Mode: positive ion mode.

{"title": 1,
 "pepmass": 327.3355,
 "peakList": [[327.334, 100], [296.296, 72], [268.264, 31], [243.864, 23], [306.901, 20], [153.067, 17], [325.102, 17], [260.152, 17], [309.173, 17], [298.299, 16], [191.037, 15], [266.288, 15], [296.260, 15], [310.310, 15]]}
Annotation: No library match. No formula scored well. Precursor loses NH3 to 310.310, CH5N to 296.296, C3H9N to 268.264. Retention time: 5.8 min.

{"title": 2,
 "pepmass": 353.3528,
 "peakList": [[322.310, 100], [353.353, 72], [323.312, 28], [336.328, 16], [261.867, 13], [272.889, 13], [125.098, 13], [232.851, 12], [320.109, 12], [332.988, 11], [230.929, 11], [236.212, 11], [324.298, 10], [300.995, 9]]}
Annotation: Ion formula probably C22H45N2O+. Retention time: 6.0 min.
Peaks: 353.353: precursor; 336.328: C22H42NO+ (NH3 lost); 322.310: C21H40NO+ (CH5N lost)

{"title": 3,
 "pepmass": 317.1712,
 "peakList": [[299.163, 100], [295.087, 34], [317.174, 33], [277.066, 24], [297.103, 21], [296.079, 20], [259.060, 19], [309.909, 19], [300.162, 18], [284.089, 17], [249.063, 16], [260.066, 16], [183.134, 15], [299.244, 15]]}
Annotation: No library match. No formula scored well. Precursor loses H2O to 299.163. Retention time: 6.1 min.

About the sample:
Organism: Homo sapiens
Instrument: maXis
Preparation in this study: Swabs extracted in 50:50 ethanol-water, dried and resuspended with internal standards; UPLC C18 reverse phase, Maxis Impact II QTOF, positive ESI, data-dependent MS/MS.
Time: Week 7
Clinical group: healthy
Method: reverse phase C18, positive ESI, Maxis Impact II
Material: skin swab, armpit
Dataset: Lululemon clothes study
Keywords: clothes, beauty
